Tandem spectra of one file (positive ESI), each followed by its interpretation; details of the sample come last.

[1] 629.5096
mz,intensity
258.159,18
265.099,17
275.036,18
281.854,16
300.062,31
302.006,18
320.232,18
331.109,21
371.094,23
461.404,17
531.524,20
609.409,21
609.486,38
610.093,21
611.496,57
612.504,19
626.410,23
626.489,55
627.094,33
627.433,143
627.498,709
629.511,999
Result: Tentative composition C38H70NaO5+. Retention time: 782 s.

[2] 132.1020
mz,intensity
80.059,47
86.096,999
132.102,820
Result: Tentatively Leucine, CC(C)CC(N)C(=O)O or a related isomer (C6H13NO2, [M+H]+). Likely class: Carboxylic acids and derivatives. A better scan would help confirm this. Confidence 0.59. Retention time: 781 s.
Candidates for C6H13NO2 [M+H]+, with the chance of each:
Leucine, CC(C)CC(N)C(=O)O, p=0.59
Isoleucine, CCC(C)C(N)C(=O)O, p=0.05
other, p=0.36
Fragment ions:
86.096 C5H12N+
132.102 C6H14NO2+ precursor

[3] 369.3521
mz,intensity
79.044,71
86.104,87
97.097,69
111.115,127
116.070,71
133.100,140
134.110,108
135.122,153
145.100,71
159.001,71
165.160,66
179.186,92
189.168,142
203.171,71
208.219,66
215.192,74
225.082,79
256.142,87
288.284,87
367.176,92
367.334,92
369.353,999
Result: Tentative composition C27H45+. A better scan would help confirm this. Retention time: 786 s.

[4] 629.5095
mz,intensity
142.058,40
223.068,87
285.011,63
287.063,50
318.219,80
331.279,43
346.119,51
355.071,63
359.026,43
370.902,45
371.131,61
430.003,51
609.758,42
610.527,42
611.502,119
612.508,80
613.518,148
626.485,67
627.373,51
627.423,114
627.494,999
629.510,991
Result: Tentative composition C38H70NaO5+. Another ion of the same compound would help confirm this. Retention time: 793 s.

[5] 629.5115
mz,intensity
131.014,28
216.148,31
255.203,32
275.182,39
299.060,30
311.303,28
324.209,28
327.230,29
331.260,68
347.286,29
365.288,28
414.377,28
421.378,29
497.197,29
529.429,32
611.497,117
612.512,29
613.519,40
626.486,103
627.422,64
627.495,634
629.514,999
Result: Tentative composition C38H70NaO5+. Another ion of the same compound would help confirm this. Retention time: 780 s.

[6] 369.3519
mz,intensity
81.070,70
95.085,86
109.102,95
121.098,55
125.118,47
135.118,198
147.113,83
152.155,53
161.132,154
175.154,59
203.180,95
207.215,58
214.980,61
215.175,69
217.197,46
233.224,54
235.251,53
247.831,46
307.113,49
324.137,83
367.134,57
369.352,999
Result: Tentative composition C27H45+. Retention time: 792 s.

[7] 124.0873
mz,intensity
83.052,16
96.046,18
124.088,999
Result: Tentative composition C6H10N3+. A better scan would help confirm this. Retention time: 827 s.

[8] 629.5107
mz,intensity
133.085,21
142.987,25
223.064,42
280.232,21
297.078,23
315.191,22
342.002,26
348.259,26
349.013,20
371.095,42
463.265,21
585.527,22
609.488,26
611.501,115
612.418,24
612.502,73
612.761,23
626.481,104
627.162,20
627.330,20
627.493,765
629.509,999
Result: Tentative composition C38H70NaO5+. Retention time: 784 s.

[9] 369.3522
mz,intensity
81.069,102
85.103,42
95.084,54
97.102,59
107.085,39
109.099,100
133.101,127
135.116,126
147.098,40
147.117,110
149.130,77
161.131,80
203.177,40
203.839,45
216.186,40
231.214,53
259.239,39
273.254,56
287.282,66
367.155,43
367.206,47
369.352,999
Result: Tentative composition C27H45+. Retention time: 793 s.

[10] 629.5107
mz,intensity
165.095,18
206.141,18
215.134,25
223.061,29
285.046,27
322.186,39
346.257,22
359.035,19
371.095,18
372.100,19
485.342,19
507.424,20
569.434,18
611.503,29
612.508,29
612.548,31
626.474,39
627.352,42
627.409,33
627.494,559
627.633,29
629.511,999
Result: Tentative composition C38H70NaO5+. Another ion of the same compound would help confirm this. Retention time: 789 s.

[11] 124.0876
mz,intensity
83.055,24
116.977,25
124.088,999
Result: Composition C6H10N3+; not identified further. A better scan would help confirm this. Retention time: 830 s.

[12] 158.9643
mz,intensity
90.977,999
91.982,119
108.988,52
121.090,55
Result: Likely salt cluster ion: C2H2O4Na3+. Confidence 0.97. Retention time: 812 s.

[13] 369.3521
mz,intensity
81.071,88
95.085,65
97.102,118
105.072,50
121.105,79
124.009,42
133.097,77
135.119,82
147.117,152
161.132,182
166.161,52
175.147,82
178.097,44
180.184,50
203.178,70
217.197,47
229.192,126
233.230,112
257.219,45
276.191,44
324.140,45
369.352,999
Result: Tentative composition C27H45+. Retention time: 791 s.

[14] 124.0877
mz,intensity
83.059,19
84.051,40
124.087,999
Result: Composition C6H10N3+; not identified further. A better scan would help confirm this. Retention time: 832 s.

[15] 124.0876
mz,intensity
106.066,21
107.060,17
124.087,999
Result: Tentative composition C6H10N3+. A better scan would help confirm this. Retention time: 828 s.

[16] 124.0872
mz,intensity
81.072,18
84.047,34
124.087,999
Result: Composition C6H10N3+; not identified further. A better scan would help confirm this. Retention time: 794 s.

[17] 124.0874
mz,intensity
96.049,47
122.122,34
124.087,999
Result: Tentative composition C6H10N3+. A better scan would help confirm this. Retention time: 806 s.

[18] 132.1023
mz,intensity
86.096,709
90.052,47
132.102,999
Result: Ion C6H14NO2+, likely [M+H]+ of C6H13NO2; structure open. Likely class: Carboxylic acids and derivatives. A better scan would help confirm this. Confidence 0.89. Retention time: 816 s.
Candidates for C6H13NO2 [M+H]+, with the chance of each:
Isoleucine, CCC(C)C(N)C(=O)O, p=0.30
Leucine, CC(C)CC(N)C(=O)O, p=0.04
other, p=0.66
Fragment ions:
86.096 C5H12N+
132.102 C6H14NO2+ precursor

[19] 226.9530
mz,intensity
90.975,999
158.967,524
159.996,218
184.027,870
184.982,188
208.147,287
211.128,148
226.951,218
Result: Likely salt cluster ion: C3HO4F3Na3+. A better scan would help confirm this. Confidence 0.95. Retention time: 825 s.

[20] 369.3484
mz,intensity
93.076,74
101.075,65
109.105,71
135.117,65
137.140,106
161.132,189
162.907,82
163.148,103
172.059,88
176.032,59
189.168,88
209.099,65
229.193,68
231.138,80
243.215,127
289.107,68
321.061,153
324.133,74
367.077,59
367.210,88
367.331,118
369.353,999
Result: Tentative composition C27H45+. A better scan would help confirm this. Retention time: 787 s.

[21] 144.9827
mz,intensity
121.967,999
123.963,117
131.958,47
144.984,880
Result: Composition C5H2N2NaS+; not identified further. A better scan would help confirm this. Much of the strong signal is not assigned to this ion. Retention time: 806 s.

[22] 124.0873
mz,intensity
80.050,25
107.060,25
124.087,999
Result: Ion C6H10N3+, likely [M+H]+ of C6H9N3; structure open. A better scan would help confirm this. Confidence 0.91. Retention time: 805 s.
Candidates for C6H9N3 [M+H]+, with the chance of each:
2-amino-4,6-dimethylpyrimidine, Cc1cc(C)nc(N)n1, p=0.31
benzene-1,2,4-triamine, Nc1ccc(N)c(N)c1, p=0.13
3-[(Z)-2-aminoethenyl]-1H-pyrrol-2-amine, NC=Cc1cc[nH]c1N, p=0.04
other, p=0.52
Fragment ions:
80.050 C5H6N+
107.060 C6H7N2+
124.087 C6H10N3+ precursor

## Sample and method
Organism or sample type: Mus musculus
Instrument: maXis
Sample: time: 11 months; genotype: Cd8a knockout; health: NASH, obesity, HCC,CD8KO, ABX; method: reverse phase C18, ESI positive, maXis Impact HD; material: feces; antibiotics: ampicillin, vancomycin, neomycin, metronidazole; strain: C57Bl/6; extract: ethanol-water (9:1); treatment: high-fat diet
Study: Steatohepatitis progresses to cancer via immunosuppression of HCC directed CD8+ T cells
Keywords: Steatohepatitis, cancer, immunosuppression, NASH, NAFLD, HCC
